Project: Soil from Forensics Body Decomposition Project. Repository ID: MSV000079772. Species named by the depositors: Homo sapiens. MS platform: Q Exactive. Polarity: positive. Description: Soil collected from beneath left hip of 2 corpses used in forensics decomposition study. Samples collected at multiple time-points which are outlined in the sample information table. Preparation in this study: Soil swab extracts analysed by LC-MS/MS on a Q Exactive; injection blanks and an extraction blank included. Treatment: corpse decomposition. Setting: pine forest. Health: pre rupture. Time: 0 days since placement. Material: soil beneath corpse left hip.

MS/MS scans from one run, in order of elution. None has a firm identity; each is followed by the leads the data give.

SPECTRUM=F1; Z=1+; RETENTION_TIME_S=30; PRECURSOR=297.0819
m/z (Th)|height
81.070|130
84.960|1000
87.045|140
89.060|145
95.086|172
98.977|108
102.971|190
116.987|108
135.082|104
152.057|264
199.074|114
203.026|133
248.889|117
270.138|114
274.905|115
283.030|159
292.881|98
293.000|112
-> Small ions: 95.086 C7H11+, 89.060 C4H9O2+, 87.045 C4H7O2+, 81.070 C6H9+.

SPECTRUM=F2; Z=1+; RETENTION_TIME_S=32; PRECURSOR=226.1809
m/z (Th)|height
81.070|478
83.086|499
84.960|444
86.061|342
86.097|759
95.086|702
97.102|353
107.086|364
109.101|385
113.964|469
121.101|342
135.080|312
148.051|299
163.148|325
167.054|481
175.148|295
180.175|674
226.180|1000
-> Best ion formula, uncertain: C13H24NO2+. A better scan would help confirm this.

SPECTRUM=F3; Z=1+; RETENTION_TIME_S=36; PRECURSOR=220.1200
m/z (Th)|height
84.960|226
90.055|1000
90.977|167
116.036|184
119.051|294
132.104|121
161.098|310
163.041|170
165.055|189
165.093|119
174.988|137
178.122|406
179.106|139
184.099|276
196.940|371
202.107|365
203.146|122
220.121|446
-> Mass differences fit 2 H2O to 184.099. Small ions: 90.055 C3H8NO2+.

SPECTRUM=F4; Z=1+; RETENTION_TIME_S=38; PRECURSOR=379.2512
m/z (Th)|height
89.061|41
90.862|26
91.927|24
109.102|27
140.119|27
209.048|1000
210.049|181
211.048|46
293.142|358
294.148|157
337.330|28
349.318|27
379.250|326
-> Ranked ion formulas (unconfirmed): C19H39O5S+, score 0.53. Top candidate: [M+H]+ of C19H38O5S. If C19H39O5S+: main product ions: 293.142 C13H25O5S+, 209.048 C7H13O5S+.

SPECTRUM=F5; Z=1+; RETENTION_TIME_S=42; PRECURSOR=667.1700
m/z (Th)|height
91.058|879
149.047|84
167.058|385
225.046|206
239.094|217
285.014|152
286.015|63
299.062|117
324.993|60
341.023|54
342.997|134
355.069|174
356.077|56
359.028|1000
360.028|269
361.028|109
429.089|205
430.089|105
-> Likely siloxane background ion.

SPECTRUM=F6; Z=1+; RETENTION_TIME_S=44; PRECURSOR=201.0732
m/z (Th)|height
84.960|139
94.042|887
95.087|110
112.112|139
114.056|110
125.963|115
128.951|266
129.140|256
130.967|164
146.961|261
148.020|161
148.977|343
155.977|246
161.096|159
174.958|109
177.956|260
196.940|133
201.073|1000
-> No annotation.

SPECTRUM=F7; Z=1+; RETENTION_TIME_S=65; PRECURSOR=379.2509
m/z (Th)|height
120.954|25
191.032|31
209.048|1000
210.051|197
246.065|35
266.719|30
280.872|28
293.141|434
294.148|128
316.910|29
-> Ranked ion formulas (unconfirmed): C22H36ClN2O+, score 0.35; C19H39O5S+, score 0.12.

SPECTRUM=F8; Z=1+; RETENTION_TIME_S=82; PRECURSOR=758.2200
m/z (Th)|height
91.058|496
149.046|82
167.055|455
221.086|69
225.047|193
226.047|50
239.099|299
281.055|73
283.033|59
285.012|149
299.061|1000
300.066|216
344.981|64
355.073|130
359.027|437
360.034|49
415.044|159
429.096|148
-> Likely siloxane background ion.

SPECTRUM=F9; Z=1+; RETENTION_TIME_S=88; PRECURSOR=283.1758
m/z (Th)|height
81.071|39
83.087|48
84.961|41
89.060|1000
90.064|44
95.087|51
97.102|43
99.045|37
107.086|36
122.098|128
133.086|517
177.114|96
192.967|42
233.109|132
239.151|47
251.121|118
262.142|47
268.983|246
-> Main product ions: 97.102 C7H13+, 95.087 C7H11+, 89.060 C4H9O2+, 83.087 C6H11+. Tentatively Hexaethylene glycol, OCCOCCOCCOCCOCCOCCO (C12H26O7, [M+H]+). Likely class: Organooxygen compounds.
Chance of each structure for C12H26O7 [M+H]+: 0.58 Hexaethylene glycol, OCCOCCOCCOCCOCCOCCO; 0.42 something else

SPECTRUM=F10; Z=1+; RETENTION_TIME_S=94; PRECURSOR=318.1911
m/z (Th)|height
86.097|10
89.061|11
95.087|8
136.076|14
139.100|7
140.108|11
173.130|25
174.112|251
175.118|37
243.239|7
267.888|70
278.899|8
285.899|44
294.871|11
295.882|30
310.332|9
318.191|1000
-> C15H28NO6+; most likely C15H27NO6 as [M+H]+. No structure assigned. Likely class: Pyrrolizidines. A better scan would help confirm this.
Chance of each structure for C15H27NO6 [M+H]+: 0.25 CC(C)C(O)(C(=O)OCC1CC[N+]2([O-])CCC(O)C12)C(C)O; 0.18 CC(C)C(O)(C(=O)OC1CC[N+]2([O-])CCC(CO)C12)C(C)O; 0.57 something else

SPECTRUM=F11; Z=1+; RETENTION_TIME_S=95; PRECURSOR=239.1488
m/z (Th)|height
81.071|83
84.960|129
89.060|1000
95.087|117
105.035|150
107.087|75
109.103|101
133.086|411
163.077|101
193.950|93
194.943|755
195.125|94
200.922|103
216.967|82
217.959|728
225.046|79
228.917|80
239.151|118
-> Tentatively pentaethylene glycol, OCCOCCOCCOCCOCCO (C10H22O6, [M+H]+).

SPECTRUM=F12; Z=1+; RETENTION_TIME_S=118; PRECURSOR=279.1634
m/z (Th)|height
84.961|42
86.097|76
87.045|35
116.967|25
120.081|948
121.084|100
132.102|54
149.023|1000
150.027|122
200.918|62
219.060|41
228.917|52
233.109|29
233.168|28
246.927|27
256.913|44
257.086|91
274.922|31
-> Small ions: 120.081 C8H10N+, 86.097 C5H12N+. Often a marker: 120.081 (phenylalanine immonium); isomers are possible.

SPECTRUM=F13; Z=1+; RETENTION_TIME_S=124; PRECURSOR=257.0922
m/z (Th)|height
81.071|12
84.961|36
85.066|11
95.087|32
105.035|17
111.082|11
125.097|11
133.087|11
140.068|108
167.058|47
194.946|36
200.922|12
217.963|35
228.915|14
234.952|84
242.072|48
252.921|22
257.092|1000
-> Small ions: 81.071 C6H9+.

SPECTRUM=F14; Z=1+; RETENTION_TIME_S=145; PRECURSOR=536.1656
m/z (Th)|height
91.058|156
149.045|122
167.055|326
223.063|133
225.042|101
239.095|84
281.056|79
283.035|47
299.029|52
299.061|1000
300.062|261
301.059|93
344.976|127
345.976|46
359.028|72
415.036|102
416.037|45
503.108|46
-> Likely siloxane background ion.

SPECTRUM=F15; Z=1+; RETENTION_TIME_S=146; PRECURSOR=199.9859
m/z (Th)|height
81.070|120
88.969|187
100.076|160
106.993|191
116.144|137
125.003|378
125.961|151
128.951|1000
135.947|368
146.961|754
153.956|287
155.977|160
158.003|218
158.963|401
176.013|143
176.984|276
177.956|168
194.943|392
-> Likely inorganic or metal-containing ion.

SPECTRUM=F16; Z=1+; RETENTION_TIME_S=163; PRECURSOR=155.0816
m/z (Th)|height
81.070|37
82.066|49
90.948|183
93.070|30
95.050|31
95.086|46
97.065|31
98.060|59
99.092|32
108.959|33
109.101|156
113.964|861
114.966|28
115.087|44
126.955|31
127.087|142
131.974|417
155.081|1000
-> Best ion formula, uncertain: C7H11N2O2+. Much of the strong signal is not assigned to this ion.

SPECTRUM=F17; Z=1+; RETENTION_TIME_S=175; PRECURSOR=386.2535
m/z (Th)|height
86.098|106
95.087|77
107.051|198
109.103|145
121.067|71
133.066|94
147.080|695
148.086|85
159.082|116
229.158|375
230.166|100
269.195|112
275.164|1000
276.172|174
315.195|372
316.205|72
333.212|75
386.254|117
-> Best ion formula, uncertain: C20H36NO6+. This ion alone may not settle the call.

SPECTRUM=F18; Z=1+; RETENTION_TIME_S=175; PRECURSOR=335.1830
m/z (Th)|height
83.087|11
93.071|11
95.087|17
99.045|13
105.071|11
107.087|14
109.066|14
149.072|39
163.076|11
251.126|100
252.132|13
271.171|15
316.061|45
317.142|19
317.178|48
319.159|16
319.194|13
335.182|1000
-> Assigned ions: 251.126 C12H20NaO4+, 163.076 C10H11O2+, 93.071 C7H9+. Tentatively Arteether, CCOC1OC2OC3(C)CCC4C(C)CCC(C1C)C24OO3 (C17H28O5, [M+Na]+).

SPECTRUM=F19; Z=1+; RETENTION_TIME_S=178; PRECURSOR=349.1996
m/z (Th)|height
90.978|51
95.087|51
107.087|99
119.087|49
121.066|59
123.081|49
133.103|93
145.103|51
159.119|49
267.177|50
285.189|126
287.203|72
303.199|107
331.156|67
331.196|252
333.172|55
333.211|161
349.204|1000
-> Small ions: 123.081 C8H11O+.

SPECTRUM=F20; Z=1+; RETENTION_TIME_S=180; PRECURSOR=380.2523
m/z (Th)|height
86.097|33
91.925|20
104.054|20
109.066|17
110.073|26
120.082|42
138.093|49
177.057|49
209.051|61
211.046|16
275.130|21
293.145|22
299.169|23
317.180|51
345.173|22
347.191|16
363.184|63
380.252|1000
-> The ion is C18H35N3NaO4+. This ion alone may not settle the call.

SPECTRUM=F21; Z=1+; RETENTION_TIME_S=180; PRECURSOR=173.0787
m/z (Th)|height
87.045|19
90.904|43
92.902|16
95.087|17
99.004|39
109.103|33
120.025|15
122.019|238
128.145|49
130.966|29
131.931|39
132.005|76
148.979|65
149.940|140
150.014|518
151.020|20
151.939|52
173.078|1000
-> Best ion formula, uncertain: C6H14NaO4+. This spectrum alone may not be enough to confirm it.

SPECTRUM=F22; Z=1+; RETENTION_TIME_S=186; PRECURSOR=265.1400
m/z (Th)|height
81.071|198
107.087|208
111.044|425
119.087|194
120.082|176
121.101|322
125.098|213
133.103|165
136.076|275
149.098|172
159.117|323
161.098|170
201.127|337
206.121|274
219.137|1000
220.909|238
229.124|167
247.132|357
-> Small ions: 111.044 C6H7O2+.

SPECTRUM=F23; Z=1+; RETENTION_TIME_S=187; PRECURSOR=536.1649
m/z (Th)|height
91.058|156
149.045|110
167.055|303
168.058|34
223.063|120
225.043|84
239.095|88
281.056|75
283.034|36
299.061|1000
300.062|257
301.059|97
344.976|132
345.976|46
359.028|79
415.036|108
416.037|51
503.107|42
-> Likely siloxane background ion.

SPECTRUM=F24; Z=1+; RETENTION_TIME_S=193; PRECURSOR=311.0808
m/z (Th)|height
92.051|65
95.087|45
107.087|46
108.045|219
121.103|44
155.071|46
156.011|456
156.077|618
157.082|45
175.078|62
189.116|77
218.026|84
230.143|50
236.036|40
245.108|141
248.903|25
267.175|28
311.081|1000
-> Fragments: 218.026 C11H8NO2S+, 156.077 C6H10N3O2+, 156.011 C6H6NO2S+, 108.045 C6H6NO+. Likely Sulfadimethoxine, COc1cc(NS(=O)(=O)c2ccc(N)cc2)nc(OC)n1 (C12H14N4O4S, [M+H]+). Likely class: Benzene and substituted derivatives.
Chance of each structure for C12H14N4O4S [M+H]+: 0.75 Sulfadimethoxine, COc1cc(NS(=O)(=O)c2ccc(N)cc2)nc(OC)n1; 0.09 sulphamoprine, COc1cc(OC)nc(NS(=O)(=O)c2ccc(N)cc2)n1; 0.05 Sulfadoxine, COc1ncnc(NS(=O)(=O)c2ccc(N)cc2)c1OC; 0.11 something else

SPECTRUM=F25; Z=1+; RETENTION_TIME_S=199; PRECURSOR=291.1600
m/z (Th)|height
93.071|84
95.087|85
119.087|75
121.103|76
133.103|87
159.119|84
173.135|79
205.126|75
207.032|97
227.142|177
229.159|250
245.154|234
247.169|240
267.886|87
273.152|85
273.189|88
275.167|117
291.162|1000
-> Mass differences fit CO2 to 247.169, CH2O2 to 245.154, C5H8O4 to 159.119.
